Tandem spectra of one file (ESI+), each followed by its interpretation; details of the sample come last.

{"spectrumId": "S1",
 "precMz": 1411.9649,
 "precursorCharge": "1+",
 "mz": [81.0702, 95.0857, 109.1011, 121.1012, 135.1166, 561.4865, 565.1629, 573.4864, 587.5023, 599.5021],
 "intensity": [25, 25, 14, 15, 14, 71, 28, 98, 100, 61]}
Small ions: 135.1166 C10H15+, 121.1012 C9H13+, 109.1011 C8H13+, 95.0857 C7H11+, 81.0702 C6H9+. Retention time: 15.9 min. CE 25.

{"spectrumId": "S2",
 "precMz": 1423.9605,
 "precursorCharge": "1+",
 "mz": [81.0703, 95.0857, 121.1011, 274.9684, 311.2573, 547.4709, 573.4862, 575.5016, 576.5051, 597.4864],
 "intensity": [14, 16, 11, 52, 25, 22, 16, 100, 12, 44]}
Best ion formula, uncertain: C79H141O17P2+. Much of the strong signal is not assigned to this ion. Retention time: 15.9 min. CE 25.

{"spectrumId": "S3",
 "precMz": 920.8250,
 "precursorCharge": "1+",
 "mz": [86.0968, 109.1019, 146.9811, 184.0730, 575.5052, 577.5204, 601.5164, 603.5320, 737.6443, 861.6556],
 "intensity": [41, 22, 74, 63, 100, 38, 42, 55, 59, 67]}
Small ions: 86.0968 C5H12N+. Retention time: 15.8 min. CE 25.

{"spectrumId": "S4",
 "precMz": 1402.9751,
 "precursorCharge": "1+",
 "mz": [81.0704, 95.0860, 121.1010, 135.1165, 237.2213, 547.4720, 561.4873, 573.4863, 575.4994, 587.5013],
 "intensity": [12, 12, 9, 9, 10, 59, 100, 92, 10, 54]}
Small ions: 135.1165 C10H15+, 121.1010 C9H13+, 95.0860 C7H11+, 81.0704 C6H9+. Retention time: 15.8 min. CE 25.

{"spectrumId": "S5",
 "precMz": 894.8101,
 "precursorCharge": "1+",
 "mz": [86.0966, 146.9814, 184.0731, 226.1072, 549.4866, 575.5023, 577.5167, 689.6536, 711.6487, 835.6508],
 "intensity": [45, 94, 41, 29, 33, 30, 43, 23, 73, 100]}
Small ions: 86.0966 C5H12N+. Retention time: 15.8 min. CE 25.

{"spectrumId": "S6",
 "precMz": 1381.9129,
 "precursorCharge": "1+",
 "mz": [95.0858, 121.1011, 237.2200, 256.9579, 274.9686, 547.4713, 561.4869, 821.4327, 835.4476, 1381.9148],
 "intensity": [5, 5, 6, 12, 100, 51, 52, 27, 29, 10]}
Small ions: 121.1011 C9H13+, 95.0858 C7H11+. Retention time: 15.7 min. CE 25.

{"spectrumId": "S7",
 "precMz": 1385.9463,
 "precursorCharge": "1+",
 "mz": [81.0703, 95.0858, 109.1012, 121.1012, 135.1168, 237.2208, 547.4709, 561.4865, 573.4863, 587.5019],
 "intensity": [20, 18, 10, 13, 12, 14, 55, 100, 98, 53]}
Small ions: 135.1168 C10H15+, 121.1012 C9H13+, 109.1012 C8H13+, 95.0858 C7H11+, 81.0703 C6H9+. Retention time: 15.8 min. CE 25.

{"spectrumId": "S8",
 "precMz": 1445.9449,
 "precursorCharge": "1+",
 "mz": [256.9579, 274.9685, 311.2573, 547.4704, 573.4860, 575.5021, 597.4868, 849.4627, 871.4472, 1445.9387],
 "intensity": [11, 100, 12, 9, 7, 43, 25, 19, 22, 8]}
A weak lead: CL 70:7, C79H140O17P2, [M+Na]+. This ion alone may not settle the call. Confidence 0.67. Retention time: 15.9 min. CE 25.
Peaks: 1445.9387 = C79H140NaO17P2+ (precursor) | 311.2573 = C19H35O3+ | 274.9685 = C3H10NaO9P2+ | 256.9579 = C3H8NaO8P2+

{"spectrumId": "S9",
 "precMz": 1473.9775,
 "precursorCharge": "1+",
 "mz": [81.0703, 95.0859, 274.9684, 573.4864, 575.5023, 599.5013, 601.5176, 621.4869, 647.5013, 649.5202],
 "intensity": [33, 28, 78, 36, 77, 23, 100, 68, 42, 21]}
Small ions: 95.0859 C7H11+, 81.0703 C6H9+. Retention time: 15.8 min. CE 25.

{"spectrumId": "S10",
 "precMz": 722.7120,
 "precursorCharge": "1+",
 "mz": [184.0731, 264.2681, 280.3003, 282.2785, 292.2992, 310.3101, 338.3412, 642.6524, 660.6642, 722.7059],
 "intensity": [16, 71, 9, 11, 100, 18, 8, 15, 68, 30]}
Formula candidates: C45H92N3O3+, score 0.08. Retention time: 15.9 min. CE 25.

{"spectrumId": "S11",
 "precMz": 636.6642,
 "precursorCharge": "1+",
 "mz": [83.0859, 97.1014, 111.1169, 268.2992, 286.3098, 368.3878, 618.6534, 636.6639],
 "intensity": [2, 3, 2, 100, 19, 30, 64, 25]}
[M+H]+ of C42H85NO2; a weak lead is N-[(2S,3R)-3-hydroxyoctadecan-2-yl]tetracosanamide, CCCCCCCCCCCCCCCCCCCCCCCC(=O)NC(C)C(O)CCCCCCCCCCCCCCC or something close to it. Confidence 0.53. Retention time: 15.8 min. CE 25.
Peaks: 636.6639 = C42H86NO2+ (precursor) | 618.6534 = C42H84NO+ (loss of H2O) | 368.3878 = C24H50NO+ | 286.3098 = C18H40NO+ | 268.2992 = C18H38N+
Possible structures for C42H85NO2 [M+H]+ (probability): 0.53 N-[(2S,3R)-3-hydroxyoctadecan-2-yl]tetracosanamide, CCCCCCCCCCCCCCCCCCCCCCCC(=O)NC(C)C(O)CCCCCCCCCCCCCCC | 0.05 N-(1-hydroxyoctadecan-2-yl)tetracosanamide, CCCCCCCCCCCCCCCCCCCCCCCC(=O)NC(CO)CCCCCCCCCCCCCCCC | 0.42 something else

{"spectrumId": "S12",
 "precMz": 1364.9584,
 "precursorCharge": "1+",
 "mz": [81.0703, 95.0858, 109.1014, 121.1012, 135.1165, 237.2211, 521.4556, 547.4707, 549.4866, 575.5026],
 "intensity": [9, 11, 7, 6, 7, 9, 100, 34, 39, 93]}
Best ion formula, uncertain: C73H140NO17P2+. This ion alone may not settle the call. Much of the strong signal is not assigned to this ion. Retention time: 15.9 min. CE 25.

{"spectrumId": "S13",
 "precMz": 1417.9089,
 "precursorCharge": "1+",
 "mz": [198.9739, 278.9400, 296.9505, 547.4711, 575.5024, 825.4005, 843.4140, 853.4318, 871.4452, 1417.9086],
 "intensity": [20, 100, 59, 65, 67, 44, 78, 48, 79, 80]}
Best ion formula, uncertain: C77H136NaO17P2+. Much of the strong signal is not assigned to this ion. Retention time: 15.9 min. CE 25.

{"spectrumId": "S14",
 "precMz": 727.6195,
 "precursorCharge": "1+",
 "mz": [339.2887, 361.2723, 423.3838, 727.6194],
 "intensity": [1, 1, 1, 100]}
Best ion formula, uncertain: C45H84NaO5+. Class: Glycerolipids. Confidence 0.77. Retention time: 15.7 min. CE 25.
Peaks: 727.6194 = C45H84NaO5+ (precursor) | 423.3838 = C27H51O3+ | 361.2723 = C21H38NaO3+ | 339.2887 = C21H39O3+

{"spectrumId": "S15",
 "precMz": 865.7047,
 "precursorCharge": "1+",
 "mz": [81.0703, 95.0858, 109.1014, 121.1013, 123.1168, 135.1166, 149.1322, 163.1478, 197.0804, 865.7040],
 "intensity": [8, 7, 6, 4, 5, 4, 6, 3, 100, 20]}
Best ion formula, uncertain: C59H93O4+. This ion alone may not settle the call. Confidence 0.75. Retention time: 15.8 min. CE 25.
Peaks: 865.7040 = C59H93O4+ (precursor) | 197.0804 = C10H13O4+ | 149.1322 = C11H17+ | 123.1168 = C9H15+ | 109.1014 = C8H13+ | 95.0858 = C7H11+ | 81.0703 = C6H9+

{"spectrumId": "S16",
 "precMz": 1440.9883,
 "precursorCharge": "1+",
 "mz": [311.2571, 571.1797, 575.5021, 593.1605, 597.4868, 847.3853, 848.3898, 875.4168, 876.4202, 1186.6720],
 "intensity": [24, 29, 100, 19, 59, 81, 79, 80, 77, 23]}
Best ion formula, uncertain: C79H144NO17P2+. A better scan would help confirm this. Much of the strong signal is not assigned to this ion. Retention time: 15.9 min. CE 25.

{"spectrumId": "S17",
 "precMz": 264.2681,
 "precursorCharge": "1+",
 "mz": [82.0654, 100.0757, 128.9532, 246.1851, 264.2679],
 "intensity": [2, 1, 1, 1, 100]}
Composition C18H34N+; not identified further. A better scan would help confirm this. Retention time: 15.9 min. CE 25.

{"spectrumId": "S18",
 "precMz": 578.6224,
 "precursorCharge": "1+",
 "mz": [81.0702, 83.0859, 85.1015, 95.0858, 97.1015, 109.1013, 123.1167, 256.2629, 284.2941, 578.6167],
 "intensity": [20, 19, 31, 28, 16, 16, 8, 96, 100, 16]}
Formula candidates: C39H80NO+, score 0.83. Under C39H80NO+: fragments: 284.2941 C18H38NO+, 256.2629 C16H34NO+, 123.1167 C9H15+, 109.1013 C8H13+, 97.1015 C7H13+, 95.0858 C7H11+, 85.1015 C6H13+, 83.0859 C6H11+, 81.0702 C6H9+. Retention time: 15.7 min. CE 25.

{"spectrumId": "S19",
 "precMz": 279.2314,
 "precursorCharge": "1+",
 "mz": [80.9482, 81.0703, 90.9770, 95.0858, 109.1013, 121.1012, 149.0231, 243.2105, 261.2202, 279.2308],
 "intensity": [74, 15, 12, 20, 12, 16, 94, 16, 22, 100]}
Composition C18H31O2+; not identified further. Retention time: 15.8 min. CE 25.

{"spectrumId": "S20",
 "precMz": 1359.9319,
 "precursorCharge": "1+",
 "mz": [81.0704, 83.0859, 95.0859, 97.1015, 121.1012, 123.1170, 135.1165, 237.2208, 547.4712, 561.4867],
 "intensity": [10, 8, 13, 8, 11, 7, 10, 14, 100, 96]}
Small ions: 135.1165 C10H15+, 123.1170 C9H15+, 121.1012 C9H13+, 97.1015 C7H13+, 95.0859 C7H11+, 83.0859 C6H11+, 81.0704 C6H9+. Retention time: 15.7 min. CE 25.

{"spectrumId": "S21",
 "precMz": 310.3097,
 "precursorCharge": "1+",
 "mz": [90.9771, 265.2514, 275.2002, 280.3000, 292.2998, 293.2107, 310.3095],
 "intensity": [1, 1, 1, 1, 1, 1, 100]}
Best ion formula, uncertain: C20H40NO+. A better scan would help confirm this. Retention time: 15.9 min. CE 25.

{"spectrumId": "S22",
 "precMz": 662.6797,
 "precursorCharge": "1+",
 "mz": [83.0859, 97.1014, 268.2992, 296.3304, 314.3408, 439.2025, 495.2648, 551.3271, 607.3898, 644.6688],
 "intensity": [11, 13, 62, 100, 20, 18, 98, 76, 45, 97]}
Small ions: 97.1014 C7H13+, 83.0859 C6H11+. Retention time: 15.8 min. CE 25.

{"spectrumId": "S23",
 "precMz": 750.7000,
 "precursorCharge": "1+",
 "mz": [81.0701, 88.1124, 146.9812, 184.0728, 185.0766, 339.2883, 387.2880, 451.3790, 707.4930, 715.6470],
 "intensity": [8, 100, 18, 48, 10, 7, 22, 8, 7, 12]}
Small ions: 88.1124 C5H14N+, 81.0701 C6H9+. Retention time: 15.7 min. CE 25.

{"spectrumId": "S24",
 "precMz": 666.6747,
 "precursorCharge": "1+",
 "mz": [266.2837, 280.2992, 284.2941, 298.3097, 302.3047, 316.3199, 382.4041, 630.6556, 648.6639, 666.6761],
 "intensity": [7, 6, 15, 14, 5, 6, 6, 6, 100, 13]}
A weak lead: Cer 43:0;O2, C43H87NO3, [M+H]+. Confidence 0.53. Retention time: 15.8 min. CE 25.
Peaks: 666.6761 = C43H88NO3+ (precursor) | 648.6639 = C43H86NO2+ (loss of H2O) | 630.6556 = C43H84NO+ (loss of 2 H2O) | 382.4041 = C25H52NO+ | 302.3047 = C18H40NO2+ | 298.3097 = C19H40NO+ | 284.2941 = C18H38NO+ | 280.2992 = C19H38N+ | 266.2837 = C18H36N+

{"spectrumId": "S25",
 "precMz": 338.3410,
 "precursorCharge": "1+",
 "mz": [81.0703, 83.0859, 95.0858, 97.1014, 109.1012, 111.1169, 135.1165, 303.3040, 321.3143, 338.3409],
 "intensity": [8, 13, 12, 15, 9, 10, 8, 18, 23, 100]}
Composition C22H44NO+; not identified further. Class: Fatty Acyls. Confidence 1.00. Retention time: 15.8 min. CE 25.
Peaks: 338.3409 = C22H44NO+ (precursor) | 303.3040 = C22H39+ (loss of H2O + NH3) | 135.1165 = C10H15+ | 111.1169 = C8H15+ | 109.1012 = C8H13+ | 97.1014 = C7H13+ | 95.0858 = C7H11+ | 83.0859 = C6H11+ | 81.0703 = C6H9+

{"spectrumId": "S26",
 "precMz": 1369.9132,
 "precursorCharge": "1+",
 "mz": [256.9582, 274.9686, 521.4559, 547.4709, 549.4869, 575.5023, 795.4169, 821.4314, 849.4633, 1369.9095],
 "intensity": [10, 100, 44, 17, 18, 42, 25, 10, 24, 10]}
Best ion formula, uncertain: C73H136NaO17P2+. Much of the strong signal is not assigned to this ion. Retention time: 15.9 min. CE 25.

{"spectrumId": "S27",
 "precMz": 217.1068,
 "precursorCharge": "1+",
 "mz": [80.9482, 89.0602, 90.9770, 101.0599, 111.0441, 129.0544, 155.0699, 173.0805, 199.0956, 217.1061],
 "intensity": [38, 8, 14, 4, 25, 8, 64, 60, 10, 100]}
Ion C10H17O5+, likely [M+H]+ of C10H16O5; structure open. Confidence 0.80. Retention time: 15.8 min. CE 25.
Peaks: 217.1061 = C10H17O5+ (precursor) | 199.0956 = C10H15O4+ (loss of H2O) | 173.0805 = C8H13O4+ (loss of C2H4O) | 155.0699 = C8H11O3+ (loss of C2H6O2) | 129.0544 = C6H9O3+ (loss of C4H8O2) | 111.0441 = C6H7O2+ (loss of C4H10O3) | 101.0599 = C5H9O2+ (loss of C5H8O3) | 89.0602 = C4H9O2+ (loss of C6H8O3)
Possible structures (probability): 0.29 Lactone G (AA-DEG), O=C1CCCCC(=O)OCCOCCO1 as [M+H]+ | 0.05 bis(2-hydroxyethyl) hexanedioate, O=C(CCCCC(=O)OCCO)OCCO as [M+H-H2O]+ | 0.66 something else

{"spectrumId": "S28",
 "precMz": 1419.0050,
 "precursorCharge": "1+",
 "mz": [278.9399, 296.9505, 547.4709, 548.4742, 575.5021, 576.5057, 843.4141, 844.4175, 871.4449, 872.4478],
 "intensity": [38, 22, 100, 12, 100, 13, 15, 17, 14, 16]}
No confident match or formula. Retention time: 15.9 min. CE 25.

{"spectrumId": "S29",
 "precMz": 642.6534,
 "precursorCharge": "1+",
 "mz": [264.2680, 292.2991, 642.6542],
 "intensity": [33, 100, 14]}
A weak lead: Cer 44:1;O2, C44H87NO3, [M+H-2H2O]+. This ion alone may not settle the call. Confidence 0.50. Retention time: 15.9 min. CE 25.
Peaks: 642.6542 = C44H84NO+ (precursor) | 292.2991 = C20H38N+ | 264.2680 = C18H34N+

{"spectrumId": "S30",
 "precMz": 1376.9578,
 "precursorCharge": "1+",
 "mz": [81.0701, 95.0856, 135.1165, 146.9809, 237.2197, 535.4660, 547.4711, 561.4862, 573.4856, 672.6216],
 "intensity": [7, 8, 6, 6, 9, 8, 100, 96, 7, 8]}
Small ions: 135.1165 C10H15+, 95.0856 C7H11+, 81.0701 C6H9+. Retention time: 15.7 min. CE 25.

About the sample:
Organism or sample type: Homo sapiens
Instrument: ABI Sciex 6600 TripleTOF
Material: Cultured cells
Genotype: circLARP2 knockout
Strain: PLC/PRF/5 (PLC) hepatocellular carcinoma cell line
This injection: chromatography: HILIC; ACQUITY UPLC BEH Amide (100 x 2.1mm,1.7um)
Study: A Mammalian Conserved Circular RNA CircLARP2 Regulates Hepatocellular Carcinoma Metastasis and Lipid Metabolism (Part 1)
